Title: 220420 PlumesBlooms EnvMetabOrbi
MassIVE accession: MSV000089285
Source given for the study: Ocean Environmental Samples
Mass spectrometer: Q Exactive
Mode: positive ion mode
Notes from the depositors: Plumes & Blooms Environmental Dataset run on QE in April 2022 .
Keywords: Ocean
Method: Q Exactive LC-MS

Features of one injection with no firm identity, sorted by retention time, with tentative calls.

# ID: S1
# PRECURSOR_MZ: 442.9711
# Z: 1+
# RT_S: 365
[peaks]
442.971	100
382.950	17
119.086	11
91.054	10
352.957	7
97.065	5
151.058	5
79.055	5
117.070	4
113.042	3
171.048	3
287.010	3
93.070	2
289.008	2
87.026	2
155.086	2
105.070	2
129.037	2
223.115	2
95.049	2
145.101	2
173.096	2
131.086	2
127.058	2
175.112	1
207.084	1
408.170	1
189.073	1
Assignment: Losses from the precursor: C2H4O2 to 382.950. By mass alone: 155.086 C12H11+, 145.101 C11H13+, 131.086 C10H11+, 119.086 C9H11+, 117.070 C9H9+, 105.070 C8H9+, 97.065 C6H9O+, 95.049 C6H7O+, 93.070 C7H9+, 91.054 C7H7+, 79.055 C6H7+.

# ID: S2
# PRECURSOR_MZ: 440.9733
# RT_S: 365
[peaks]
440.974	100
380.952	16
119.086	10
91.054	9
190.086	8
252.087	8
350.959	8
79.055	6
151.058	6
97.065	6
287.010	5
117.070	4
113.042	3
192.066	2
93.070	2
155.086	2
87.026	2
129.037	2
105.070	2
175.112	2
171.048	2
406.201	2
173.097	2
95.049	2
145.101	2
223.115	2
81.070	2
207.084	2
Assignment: Losses from the precursor: C2H4O2 to 380.952. By mass alone: 155.086 C12H11+, 145.101 C11H13+, 119.086 C9H11+, 117.070 C9H9+, 105.070 C8H9+, 97.065 C6H9O+, 95.049 C6H7O+, 93.070 C7H9+, 91.054 C7H7+, 81.070 C6H9+, 79.055 C6H7+.

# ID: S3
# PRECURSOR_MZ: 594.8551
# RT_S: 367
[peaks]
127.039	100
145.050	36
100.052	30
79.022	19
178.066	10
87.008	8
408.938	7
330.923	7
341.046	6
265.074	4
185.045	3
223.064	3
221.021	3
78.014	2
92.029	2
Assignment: By mass alone: 145.050 C6H9O4+, 127.039 C6H7O3+, 87.008 C3H3O3+.
